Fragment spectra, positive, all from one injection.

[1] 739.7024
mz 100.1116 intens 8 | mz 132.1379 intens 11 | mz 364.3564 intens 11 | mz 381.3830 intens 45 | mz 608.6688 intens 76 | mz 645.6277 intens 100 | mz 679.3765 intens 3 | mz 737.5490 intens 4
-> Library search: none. Formula candidates: C49H91N2O2+ 0.41. Small ions: 132.1379 C7H18NO+, 100.1116 C6H14N+. RT 1967 s.

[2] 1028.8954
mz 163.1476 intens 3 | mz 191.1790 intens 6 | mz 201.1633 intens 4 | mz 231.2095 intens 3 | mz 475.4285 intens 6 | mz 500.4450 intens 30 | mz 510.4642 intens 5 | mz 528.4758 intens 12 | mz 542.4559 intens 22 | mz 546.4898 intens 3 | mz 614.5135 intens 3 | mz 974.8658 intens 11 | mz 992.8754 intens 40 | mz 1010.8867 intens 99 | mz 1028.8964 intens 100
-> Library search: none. Formula: undetermined. Mass differences fit H2O to 1010.8867, 2 H2O to 992.8754, 3 H2O to 974.8658. RT 1852 s.

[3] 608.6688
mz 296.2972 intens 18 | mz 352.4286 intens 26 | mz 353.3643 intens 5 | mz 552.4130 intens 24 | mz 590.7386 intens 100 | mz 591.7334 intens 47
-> Reads as inorganic or metal-containing ion. RT 1867 s.

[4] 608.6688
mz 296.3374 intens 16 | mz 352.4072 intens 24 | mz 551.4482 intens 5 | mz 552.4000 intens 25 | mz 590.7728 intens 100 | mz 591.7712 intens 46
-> Reads as inorganic or metal-containing ion. RT 1923 s.

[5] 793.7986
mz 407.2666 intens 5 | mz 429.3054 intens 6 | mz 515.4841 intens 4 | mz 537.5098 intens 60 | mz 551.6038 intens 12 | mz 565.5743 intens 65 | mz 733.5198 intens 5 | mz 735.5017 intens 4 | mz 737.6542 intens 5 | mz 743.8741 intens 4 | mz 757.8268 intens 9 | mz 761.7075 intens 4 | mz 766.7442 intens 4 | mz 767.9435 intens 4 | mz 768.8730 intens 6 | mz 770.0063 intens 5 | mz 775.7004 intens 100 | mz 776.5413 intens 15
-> Tentative composition C52H105O4+. A better scan would help confirm this. RT 1852 s.

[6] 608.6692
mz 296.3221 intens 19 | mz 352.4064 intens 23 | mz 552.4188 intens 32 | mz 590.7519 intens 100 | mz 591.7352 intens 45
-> Reads as inorganic or metal-containing ion. RT 1952 s.

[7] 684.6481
mz 252.2681 intens 12 C17H34N+ | mz 264.2679 intens 46 C18H34N+ | mz 265.2519 intens 19 C18H33O+ | mz 270.2787 intens 4 C17H36NO+ | mz 282.2785 intens 100 C18H36NO+ | mz 300.2890 intens 46 C18H38NO2+ | mz 318.2996 intens 5 C18H40NO3+ | mz 384.3830 intens 6 C24H50NO2+ | mz 385.3292 intens 5 C23H45O4+ | mz 630.6184 intens 5 C42H80NO2+ (loss of 3 H2O) | mz 648.6280 intens 33 C42H82NO3+ (loss of 2 H2O) | mz 666.6375 intens 58 C42H84NO4+ (loss of H2O) | mz 684.6393 intens 11
-> A weak lead: Cer 42:0;O4, C42H85NO5, [M+H]+. RT 1878 s.

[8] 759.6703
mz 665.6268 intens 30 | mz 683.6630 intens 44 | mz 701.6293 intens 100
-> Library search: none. Formula candidates: C46H87N4O4+ 0.19. RT 1891 s.

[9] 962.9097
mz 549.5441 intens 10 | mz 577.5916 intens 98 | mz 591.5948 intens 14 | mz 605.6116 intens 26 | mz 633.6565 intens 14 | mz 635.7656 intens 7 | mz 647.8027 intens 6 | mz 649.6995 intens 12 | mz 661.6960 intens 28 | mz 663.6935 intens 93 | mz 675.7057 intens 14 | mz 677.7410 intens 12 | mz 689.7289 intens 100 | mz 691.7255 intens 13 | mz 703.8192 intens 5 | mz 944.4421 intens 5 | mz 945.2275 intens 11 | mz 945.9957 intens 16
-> Tentative composition C61H120NO6+. RT 1884 s.

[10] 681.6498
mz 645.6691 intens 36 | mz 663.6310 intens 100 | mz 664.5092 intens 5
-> Composition C42H85N2O4+; not identified further. A better scan would help confirm this. RT 1968 s.

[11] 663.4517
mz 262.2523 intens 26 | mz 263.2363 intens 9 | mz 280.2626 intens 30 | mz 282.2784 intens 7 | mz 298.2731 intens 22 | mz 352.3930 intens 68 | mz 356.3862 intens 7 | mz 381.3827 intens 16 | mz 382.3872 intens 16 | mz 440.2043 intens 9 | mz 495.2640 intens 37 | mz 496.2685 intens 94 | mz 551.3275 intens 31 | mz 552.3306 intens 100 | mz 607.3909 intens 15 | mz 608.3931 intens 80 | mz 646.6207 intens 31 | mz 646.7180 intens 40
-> Composition C42H64O4P+; not identified further. Some main peaks are unassigned, so the spectrum may be mixed. RT 1918 s.

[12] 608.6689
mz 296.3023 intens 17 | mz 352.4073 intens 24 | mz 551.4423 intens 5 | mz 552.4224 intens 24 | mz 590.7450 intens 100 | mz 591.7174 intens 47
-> Reads as inorganic or metal-containing ion. RT 1896 s.

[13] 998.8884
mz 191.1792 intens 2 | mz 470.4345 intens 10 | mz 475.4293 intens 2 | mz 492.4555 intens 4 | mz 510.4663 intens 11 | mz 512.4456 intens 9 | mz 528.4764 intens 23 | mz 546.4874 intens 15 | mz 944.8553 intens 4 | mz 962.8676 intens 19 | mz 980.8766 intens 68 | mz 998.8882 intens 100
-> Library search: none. Formula: undetermined. Mass differences fit H2O to 980.8766, 2 H2O to 962.8676. RT 1887 s.

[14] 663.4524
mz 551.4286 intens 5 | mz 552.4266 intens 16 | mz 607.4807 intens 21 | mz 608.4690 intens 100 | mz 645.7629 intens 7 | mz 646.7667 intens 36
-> Composition C42H64O4P+; not identified further. A better scan would help confirm this. Some main peaks are unassigned, so the spectrum may be mixed. RT 1853 s.

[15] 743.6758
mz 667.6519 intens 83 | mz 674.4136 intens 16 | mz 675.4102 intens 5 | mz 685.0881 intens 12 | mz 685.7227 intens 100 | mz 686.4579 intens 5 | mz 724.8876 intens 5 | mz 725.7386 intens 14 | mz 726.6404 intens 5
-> Tentative composition C49H88N2NaO+. A better scan would help confirm this. Some main peaks are unassigned, so the spectrum may be mixed. RT 1953 s.

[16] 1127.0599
mz 409.3766 intens 6 | mz 481.5074 intens 5 | mz 547.4862 intens 7 | mz 575.4514 intens 5 | mz 577.5749 intens 8 | mz 667.7804 intens 7 | mz 687.7250 intens 6 | mz 694.6910 intens 6 | mz 698.6157 intens 16 C46H82O4+• | mz 849.0488 intens 7 | mz 887.1036 intens 7 | mz 957.7923 intens 5 | mz 1045.0189 intens 6 C68H134NO5+ (loss of C5H6O) | mz 1051.2109 intens 6 | mz 1058.3700 intens 9 | mz 1090.8181 intens 7 | mz 1109.0573 intens 100 C73H138NO5+ (loss of H2O) | mz 1110.1490 intens 68
-> Tentative composition C73H140NO6+. A better scan would help confirm this. RT 1839 s.

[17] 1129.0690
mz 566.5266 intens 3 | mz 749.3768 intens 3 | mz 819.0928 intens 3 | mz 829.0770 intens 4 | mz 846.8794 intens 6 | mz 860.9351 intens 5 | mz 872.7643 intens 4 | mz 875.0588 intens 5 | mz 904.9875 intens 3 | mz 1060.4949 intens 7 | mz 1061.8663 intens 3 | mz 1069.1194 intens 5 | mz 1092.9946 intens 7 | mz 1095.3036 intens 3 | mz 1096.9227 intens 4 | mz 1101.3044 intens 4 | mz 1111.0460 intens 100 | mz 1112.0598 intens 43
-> Tentative composition C73H140NO6+. RT 1843 s.

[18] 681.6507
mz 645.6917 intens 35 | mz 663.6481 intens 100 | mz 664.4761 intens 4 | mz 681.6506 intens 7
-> Tentative composition C42H85N2O4+. A better scan would help confirm this. RT 1925 s.

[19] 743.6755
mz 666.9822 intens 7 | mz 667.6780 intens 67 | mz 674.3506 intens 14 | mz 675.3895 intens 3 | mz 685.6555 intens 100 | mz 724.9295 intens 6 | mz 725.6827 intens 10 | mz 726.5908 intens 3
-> Tentative composition C49H88N2NaO+. A better scan would help confirm this. RT 1922 s.

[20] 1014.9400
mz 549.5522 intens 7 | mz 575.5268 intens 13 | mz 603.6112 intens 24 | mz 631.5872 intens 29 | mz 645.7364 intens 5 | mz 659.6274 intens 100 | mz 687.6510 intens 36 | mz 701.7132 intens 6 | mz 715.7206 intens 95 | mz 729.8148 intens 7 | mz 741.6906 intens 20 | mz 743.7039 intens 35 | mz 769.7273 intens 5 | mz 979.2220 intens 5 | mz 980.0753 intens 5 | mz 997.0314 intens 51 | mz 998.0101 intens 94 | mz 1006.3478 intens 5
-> Tentative composition C65H124NO6+. RT 1872 s.

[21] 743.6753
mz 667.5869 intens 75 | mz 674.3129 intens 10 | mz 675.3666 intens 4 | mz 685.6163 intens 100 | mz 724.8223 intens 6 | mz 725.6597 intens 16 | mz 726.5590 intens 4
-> Tentative composition C49H88N2NaO+. A better scan would help confirm this. RT 1871 s.

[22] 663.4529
mz 352.3652 intens 4 | mz 551.4143 intens 5 | mz 552.3677 intens 16 | mz 607.5812 intens 27 | mz 608.4352 intens 100 C39H61O3P+• | mz 645.6746 intens 7 | mz 646.7152 intens 29
-> Likely Tris(2,4-di-tert-butylphenyl)phosphate, CC(C)(C)c1ccc(OP(=O)(Oc2ccc(C(C)(C)C)cc2C(C)(C)C)Oc2ccc(C(C)(C)C)cc2C(C)(C)C)c(C(C)(C)C)c1 (C42H63O4P, [M+H]+). A better scan would help confirm this. RT 1887 s.
Ranked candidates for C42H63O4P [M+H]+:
  Tris(2,4-di-tert-butylphenyl)phosphate, CC(C)(C)c1ccc(OP(=O)(Oc2ccc(C(C)(C)C)cc2C(C)(C)C)Oc2ccc(C(C)(C)C)cc2C(C)(C)C)c(C(C)(C)C)c1: 0.75
  not listed: 0.25

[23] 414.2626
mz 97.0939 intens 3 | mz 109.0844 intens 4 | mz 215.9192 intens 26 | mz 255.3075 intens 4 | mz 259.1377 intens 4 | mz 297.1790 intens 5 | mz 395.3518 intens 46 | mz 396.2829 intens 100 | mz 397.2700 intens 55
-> Composition C25H36NO4+; not identified further. A better scan would help confirm this. Some main peaks are unassigned, so the spectrum may be mixed. RT 1854 s.

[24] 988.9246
mz 577.5659 intens 6 | mz 603.6152 intens 47 | mz 605.6610 intens 6 | mz 617.6695 intens 6 | mz 631.6699 intens 7 | mz 659.7098 intens 4 | mz 661.7101 intens 13 | mz 675.7235 intens 8 | mz 687.7399 intens 5 | mz 689.7156 intens 100 C47H93O2+ | mz 703.8435 intens 6 | mz 715.7711 intens 16 | mz 717.7709 intens 5 | mz 743.7751 intens 6 | mz 971.2237 intens 5 | mz 972.0281 intens 16
-> Likely formula C63H118O6 ([M+NH4]+, ion C63H122NO6+). Likely class: Glycerolipids. RT 1878 s.

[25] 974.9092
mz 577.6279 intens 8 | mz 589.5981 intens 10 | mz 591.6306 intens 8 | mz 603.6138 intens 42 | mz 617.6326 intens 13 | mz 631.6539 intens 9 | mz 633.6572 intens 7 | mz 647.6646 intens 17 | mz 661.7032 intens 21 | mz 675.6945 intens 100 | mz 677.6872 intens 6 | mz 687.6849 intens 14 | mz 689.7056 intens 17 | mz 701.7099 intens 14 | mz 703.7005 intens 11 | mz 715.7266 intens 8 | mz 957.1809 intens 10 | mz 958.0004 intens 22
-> Tentative composition C62H120NO6+. RT 1850 s.

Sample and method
Source given for the study: soil microbial community
Instrument: LTQ Orbitrap Velos Pro
This injection: material: arid grassland soil; method: LC-MS/MS positive mode, reversed-phase lipidomics; time: 10 min after wet-up; treatment: rewetting with water to 19% gravimetric water
Study: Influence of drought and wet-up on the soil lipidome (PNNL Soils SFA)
